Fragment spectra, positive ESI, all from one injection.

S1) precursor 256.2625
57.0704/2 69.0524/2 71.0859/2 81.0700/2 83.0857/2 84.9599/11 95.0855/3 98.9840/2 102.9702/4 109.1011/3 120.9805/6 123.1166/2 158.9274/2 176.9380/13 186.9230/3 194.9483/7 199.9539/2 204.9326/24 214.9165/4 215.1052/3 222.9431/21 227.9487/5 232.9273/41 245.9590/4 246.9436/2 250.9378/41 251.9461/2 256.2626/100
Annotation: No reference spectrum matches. No formula scored well. RT 4.0 min.

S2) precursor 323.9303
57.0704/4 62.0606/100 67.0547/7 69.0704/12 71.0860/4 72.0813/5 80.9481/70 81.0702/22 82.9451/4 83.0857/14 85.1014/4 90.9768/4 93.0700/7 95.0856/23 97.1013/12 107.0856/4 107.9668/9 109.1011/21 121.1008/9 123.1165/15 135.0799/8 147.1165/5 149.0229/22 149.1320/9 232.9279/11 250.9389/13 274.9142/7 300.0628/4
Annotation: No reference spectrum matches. No formula scored well. Low-mass fragments fit 109.1011 C8H13+, 97.1013 C7H13+, 95.0856 C7H11+, 93.0700 C7H9+, 83.0857 C6H11+, 81.0702 C6H9+, 69.0704 C5H9+, 67.0547 C5H7+, 62.0606 C2H8NO+. RT 4.0 min.

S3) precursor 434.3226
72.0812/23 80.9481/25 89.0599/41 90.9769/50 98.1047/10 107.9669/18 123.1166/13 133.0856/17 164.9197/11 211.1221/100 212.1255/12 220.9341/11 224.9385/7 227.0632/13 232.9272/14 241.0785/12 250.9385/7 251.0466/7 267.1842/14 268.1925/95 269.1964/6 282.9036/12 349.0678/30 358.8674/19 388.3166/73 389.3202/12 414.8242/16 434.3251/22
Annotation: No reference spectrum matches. No formula scored well. Low-mass fragments fit 89.0599 C4H9O2+, 72.0812 C4H10N+. RT 4.1 min.

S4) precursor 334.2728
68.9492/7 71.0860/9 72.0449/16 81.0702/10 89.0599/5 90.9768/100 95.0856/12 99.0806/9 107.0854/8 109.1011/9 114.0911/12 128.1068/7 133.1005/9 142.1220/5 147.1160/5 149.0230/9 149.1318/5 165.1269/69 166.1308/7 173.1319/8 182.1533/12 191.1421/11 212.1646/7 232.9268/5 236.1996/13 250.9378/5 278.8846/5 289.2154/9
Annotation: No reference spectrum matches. No formula scored well. Low-mass fragments fit 173.1319 C13H17+, 133.1005 C10H13+, 109.1011 C8H13+, 107.0854 C8H11+, 99.0806 C6H11O+, 95.0856 C7H11+, 89.0599 C4H9O2+, 81.0702 C6H9+, 72.0449 C3H6NO+, 71.0860 C5H11+. RT 4.1 min.

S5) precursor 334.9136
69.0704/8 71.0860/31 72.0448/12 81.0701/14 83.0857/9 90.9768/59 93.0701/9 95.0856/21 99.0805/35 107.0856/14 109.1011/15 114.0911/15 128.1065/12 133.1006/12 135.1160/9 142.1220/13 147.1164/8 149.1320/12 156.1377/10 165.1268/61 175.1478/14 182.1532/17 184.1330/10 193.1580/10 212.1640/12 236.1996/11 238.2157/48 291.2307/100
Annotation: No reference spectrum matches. No formula scored well. Low-mass fragments fit 133.1006 C10H13+, 109.1011 C8H13+, 107.0856 C8H11+, 99.0805 C6H11O+, 95.0856 C7H11+, 93.0701 C7H9+, 83.0857 C6H11+, 81.0701 C6H9+, 72.0448 C3H6NO+, 71.0860 C5H11+, 69.0704 C5H9+. RT 4.1 min.

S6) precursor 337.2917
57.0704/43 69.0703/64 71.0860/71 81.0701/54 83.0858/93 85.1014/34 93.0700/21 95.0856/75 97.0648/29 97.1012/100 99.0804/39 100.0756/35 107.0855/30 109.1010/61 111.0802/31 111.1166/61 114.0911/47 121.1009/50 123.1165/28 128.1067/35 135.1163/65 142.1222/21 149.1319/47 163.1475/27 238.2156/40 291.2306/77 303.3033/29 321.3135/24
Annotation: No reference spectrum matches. No formula scored well. Low-mass fragments fit 163.1475 C12H19+, 149.1319 C11H17+, 135.1163 C10H15+, 111.1166 C8H15+, 109.1010 C8H13+, 107.0855 C8H11+, 100.0756 C5H10NO+, 99.0804 C6H11O+, 97.1012 C7H13+, 97.0648 C6H9O+, 95.0856 C7H11+, 93.0700 C7H9+, 85.1014 C6H13+, 83.0858 C6H11+, 81.0701 C6H9+, 71.0860 C5H11+, 69.0703 C5H9+, 57.0704 C4H9+. RT 4.1 min.

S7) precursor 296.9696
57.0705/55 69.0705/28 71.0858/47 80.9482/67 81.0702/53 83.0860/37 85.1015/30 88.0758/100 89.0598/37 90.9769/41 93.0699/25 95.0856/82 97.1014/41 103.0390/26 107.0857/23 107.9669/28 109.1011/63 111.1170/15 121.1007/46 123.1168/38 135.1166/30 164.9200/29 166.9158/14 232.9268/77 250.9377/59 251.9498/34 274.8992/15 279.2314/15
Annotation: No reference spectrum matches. No formula scored well. Neutral losses: CH3NO to 251.9498. Low-mass fragments fit 95.0856 C7H11+, 93.0699 C7H9+, 89.0598 C4H9O2+, 88.0758 C4H10NO+, 85.1015 C6H13+, 83.0860 C6H11+, 81.0702 C6H9+, 71.0858 C5H11+, 69.0705 C5H9+, 57.0705 C4H9+. RT 4.1 min.

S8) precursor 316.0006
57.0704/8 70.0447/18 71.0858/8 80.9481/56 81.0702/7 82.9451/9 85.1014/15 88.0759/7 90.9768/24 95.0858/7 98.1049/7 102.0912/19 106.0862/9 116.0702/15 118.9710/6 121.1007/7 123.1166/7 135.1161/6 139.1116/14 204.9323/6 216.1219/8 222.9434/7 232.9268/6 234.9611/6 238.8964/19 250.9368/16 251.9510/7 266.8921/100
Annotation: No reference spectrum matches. No formula scored well. Low-mass fragments fit 106.0862 C4H12NO2+, 95.0858 C7H11+, 88.0759 C4H10NO+, 85.1014 C6H13+, 81.0702 C6H9+, 71.0858 C5H11+, 57.0704 C4H9+. RT 3.9 min.

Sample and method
Species: Mus musculus
MS platform: Q Exactive Plus
Study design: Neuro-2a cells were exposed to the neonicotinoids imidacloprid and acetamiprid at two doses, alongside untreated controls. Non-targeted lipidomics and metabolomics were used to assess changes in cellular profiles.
Material: cells
Strain: Neuro-2a
Treatment: imidacloprid
Project: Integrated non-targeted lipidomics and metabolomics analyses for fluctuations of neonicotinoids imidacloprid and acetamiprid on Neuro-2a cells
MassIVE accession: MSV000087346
